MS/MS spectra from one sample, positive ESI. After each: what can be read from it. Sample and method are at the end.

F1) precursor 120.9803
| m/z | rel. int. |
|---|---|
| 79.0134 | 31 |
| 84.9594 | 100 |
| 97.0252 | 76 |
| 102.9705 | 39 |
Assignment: Likely inorganic or metal-containing ion. This scan alone may not settle the call. Confidence 0.73. RT = 94 s

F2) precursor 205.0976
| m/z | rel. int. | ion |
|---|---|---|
| 118.0656 | 9 | C8H8N+ (*c1c[nH]c2ccccc12) |
| 130.0610 | 5 |  |
| 132.0808 | 8 | C9H10N+ (*Cc1c[nH]c2ccccc12) |
| 137.0630 | 7 |  |
| 141.1284 | 6 |  |
| 142.0628 | 8 |  |
| 144.0832 | 13 |  |
| 144.1055 | 6 |  |
| 146.0612 | 12 | C9H8NO+ (C2H5NO lost) |
| 147.0681 | 6 |  |
| 151.1092 | 8 |  |
| 153.9522 | 6 |  |
| 159.0899 | 18 |  |
| 160.0774 | 6 |  |
| 160.0975 | 7 |  |
| 168.1627 | 7 |  |
| 170.0599 | 5 | C11H8NO+ (H2O + NH3 lost) |
| 181.9503 | 6 |  |
| 184.1612 | 6 |  |
| 187.8648 | 5 |  |
| 188.0229 | 7 |  |
| 188.0699 | 100 | C11H10NO2+ (NH3 lost) |
| 189.0735 | 29 |  |
| 190.0756 | 10 |  |
| 205.0979 | 17 | C11H13N2O2+ precursor |
Assignment: [M+H]+ of C11H12N2O2, probably Tryptophan, NC(Cc1c[nH]c2ccccc12)C(=O)O. Class: Indoles and derivatives. This scan alone may not settle the call. Confidence 0.87. RT = 96 s.
Structure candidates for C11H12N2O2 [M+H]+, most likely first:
  87% Tryptophan, NC(Cc1c[nH]c2ccccc12)C(=O)O
  13% not listed

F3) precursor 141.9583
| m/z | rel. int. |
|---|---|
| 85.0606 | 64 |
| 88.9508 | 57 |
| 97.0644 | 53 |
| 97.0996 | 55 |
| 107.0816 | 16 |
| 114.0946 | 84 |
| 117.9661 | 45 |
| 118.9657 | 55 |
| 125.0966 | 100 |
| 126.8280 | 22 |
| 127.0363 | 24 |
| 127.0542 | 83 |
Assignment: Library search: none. Formula: undetermined. RT = 99 s

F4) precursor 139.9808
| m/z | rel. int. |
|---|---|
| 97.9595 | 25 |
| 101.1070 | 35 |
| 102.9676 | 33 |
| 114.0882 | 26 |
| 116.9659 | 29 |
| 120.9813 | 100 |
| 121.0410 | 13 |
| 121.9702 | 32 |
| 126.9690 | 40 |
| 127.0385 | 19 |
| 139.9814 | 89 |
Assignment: Likely inorganic or metal-containing ion. This scan alone may not settle the call. Confidence 0.69. RT = 105 s

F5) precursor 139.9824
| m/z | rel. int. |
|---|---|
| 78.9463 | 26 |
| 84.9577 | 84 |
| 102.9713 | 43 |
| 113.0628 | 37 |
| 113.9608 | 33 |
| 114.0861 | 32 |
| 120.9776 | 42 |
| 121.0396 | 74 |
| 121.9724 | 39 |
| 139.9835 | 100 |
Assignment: Likely inorganic or metal-containing ion. This scan alone may not settle the call. Confidence 0.75. RT = 106 s

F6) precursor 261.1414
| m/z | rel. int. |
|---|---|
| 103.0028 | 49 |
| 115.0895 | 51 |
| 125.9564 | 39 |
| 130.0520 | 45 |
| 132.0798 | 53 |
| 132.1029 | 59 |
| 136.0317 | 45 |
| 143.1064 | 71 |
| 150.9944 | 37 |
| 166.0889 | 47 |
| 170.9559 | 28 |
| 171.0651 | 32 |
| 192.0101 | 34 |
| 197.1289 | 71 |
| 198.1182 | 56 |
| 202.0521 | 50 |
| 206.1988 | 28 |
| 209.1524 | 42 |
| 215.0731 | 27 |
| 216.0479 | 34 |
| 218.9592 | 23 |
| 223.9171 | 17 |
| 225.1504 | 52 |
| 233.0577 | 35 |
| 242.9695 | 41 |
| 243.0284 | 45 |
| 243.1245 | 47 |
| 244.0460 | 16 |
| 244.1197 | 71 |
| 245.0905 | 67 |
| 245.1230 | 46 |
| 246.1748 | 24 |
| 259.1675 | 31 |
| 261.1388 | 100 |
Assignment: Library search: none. Formula: undetermined. Small ions: 132.1029 C6H14NO2+. RT = 111 s

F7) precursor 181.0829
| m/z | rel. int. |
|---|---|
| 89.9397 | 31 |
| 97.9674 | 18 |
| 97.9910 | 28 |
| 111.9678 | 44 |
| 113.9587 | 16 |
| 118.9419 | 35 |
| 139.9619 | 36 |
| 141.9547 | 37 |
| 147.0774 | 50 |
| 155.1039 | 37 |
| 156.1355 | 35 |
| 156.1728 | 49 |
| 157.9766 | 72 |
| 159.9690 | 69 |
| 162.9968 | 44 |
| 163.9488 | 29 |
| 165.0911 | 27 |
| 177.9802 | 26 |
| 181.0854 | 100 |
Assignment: Likely inorganic or metal-containing ion. This scan alone may not settle the call. Confidence 0.78. RT = 114 s

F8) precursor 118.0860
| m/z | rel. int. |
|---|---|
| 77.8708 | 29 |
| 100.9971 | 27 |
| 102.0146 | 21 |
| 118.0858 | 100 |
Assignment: Tentative composition C5H12NO2+. RT = 115 s

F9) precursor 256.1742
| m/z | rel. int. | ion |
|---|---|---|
| 81.0694 | 14 | C6H9+ |
| 89.0620 | 12 |  |
| 105.0282 | 11 |  |
| 117.0889 | 9 |  |
| 133.0858 | 31 | C6H13O3+ (*CCOCCOCCO) |
| 134.0910 | 8 |  |
| 152.8517 | 7 |  |
| 163.0704 | 10 |  |
| 167.1409 | 10 |  |
| 177.1080 | 8 |  |
| 189.1696 | 5 |  |
| 203.9696 | 13 |  |
| 209.0690 | 9 |  |
| 214.9826 | 8 |  |
| 219.2092 | 9 |  |
| 225.0369 | 10 |  |
| 232.0239 | 8 |  |
| 239.1494 | 100 | C10H23O6+ (NH3 lost) |
| 240.1487 | 20 |  |
Assignment: [M+NH4]+ of C10H22O6, probably pentaethylene glycol, OCCOCCOCCOCCOCCO. This scan alone may not settle the call. Confidence 0.82. RT = 117 s.
Structure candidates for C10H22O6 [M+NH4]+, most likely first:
  82% pentaethylene glycol, OCCOCCOCCOCCOCCO
  18% not listed

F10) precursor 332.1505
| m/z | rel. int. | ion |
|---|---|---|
| 81.1052 | 24 |  |
| 105.0330 | 100 | C7H5O+ |
| 120.0197 | 31 |  |
| 149.0586 | 97 | C9H9O2+ |
| 151.0383 | 35 | C8H7O3+ |
| 153.0533 | 32 | C8H9O3+ |
| 155.1064 | 32 | C9H15O2+ |
| 167.0869 | 43 | C13H11+ |
| 181.9826 | 33 |  |
| 233.1031 | 49 |  |
| 252.1366 | 37 | C17H18NO+ (CH4O4 lost) |
| 261.1458 | 36 |  |
| 266.9116 | 11 |  |
| 272.9998 | 26 |  |
| 288.0279 | 31 |  |
| 293.0258 | 32 |  |
| 293.0904 | 26 |  |
| 315.0506 | 22 |  |
Assignment: Tentative composition C18H22NO5+. This scan alone may not settle the call. Confidence 0.77. RT = 117 s

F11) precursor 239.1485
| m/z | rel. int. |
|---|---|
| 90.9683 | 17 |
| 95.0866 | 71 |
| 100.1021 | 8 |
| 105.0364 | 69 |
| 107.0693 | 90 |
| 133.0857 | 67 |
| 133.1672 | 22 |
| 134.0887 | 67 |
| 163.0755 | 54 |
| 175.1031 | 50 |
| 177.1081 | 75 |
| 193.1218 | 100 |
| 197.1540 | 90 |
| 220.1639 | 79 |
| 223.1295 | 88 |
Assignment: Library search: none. Formula: undetermined. Small ions: 107.0693 C4H11O3+, 95.0866 C7H11+. RT = 118 s

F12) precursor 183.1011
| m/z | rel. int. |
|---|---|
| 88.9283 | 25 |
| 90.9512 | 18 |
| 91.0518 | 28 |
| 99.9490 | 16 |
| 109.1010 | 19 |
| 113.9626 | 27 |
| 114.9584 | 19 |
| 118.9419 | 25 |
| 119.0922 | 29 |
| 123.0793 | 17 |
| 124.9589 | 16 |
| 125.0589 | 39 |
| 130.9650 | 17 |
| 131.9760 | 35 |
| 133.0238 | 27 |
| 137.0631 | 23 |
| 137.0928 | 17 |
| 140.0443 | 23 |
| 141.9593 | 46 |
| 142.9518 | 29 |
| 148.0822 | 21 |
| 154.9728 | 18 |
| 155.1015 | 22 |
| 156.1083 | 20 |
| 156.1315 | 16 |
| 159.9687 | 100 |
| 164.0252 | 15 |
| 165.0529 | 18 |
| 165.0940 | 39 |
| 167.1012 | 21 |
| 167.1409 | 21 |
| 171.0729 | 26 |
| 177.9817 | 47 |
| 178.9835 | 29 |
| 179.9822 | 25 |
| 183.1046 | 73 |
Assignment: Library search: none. Formula: undetermined. Precursor loses C2H4O2 to 123.0793, C2H2O3 to 109.1010. Small ions: 109.1010 C8H13+. RT = 121 s

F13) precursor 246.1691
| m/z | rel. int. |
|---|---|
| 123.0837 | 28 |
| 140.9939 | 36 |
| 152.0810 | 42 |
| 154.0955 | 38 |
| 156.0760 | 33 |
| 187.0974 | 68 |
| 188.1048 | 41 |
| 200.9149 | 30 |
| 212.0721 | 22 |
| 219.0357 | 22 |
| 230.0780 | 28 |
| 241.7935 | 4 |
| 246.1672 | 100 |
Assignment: Tentative composition C12H24NO4+. This scan alone may not settle the call. Much of the strong signal is not assigned to this ion. RT = 121 s

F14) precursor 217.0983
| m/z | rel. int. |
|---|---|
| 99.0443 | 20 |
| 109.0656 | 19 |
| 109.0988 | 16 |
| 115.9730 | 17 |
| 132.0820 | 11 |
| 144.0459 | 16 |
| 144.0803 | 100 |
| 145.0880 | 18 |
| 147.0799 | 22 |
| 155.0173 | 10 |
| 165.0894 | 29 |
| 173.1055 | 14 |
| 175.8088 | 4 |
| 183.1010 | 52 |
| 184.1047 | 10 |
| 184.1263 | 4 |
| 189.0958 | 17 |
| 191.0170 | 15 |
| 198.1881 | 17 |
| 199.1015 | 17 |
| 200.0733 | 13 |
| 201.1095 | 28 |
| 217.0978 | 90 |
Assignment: Tentative composition C12H13N2O2+. RT = 123 s

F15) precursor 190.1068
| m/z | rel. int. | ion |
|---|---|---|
| 84.9635 | 11 |  |
| 116.0030 | 8 |  |
| 118.0870 | 10 | C5H12NO2+ (C3H4O2 lost) |
| 121.9680 | 10 |  |
| 126.9690 | 9 |  |
| 130.0270 | 5 |  |
| 144.1009 | 100 | C7H14NO2+ (CH2O2 lost) |
| 144.1712 | 5 |  |
| 145.1047 | 10 |  |
| 149.9361 | 7 |  |
| 155.1074 | 12 |  |
| 162.0105 | 14 |  |
| 167.0535 | 16 |  |
| 172.0924 | 21 |  |
| 185.9759 | 8 |  |
| 190.1063 | 45 | C8H16NO4+ precursor |
Assignment: Tentative composition C8H16NO4+. Class: Carboxylic acids and derivatives. Confidence 0.81. RT = 128 s

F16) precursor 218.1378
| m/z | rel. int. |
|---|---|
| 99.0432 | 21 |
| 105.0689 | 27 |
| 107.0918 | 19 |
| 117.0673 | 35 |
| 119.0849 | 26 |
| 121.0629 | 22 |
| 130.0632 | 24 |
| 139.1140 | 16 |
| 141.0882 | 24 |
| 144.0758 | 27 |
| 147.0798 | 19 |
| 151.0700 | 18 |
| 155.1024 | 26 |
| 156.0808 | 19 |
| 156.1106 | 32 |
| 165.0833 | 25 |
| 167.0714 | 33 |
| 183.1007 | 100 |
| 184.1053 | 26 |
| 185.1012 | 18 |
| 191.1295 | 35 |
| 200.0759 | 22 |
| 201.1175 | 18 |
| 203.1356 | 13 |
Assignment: Tentative composition C10H20NO4+. Much of the strong signal is not assigned to this ion. RT = 129 s

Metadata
Sample origin: Homo sapiens
Mass spectrometer: maXis
Clinical group: healthy
Method: C18 positive ESI, maXis Q-TOF
Treatment: personal products resumed
Time: week 9
Material: skin swab, Foot
Project: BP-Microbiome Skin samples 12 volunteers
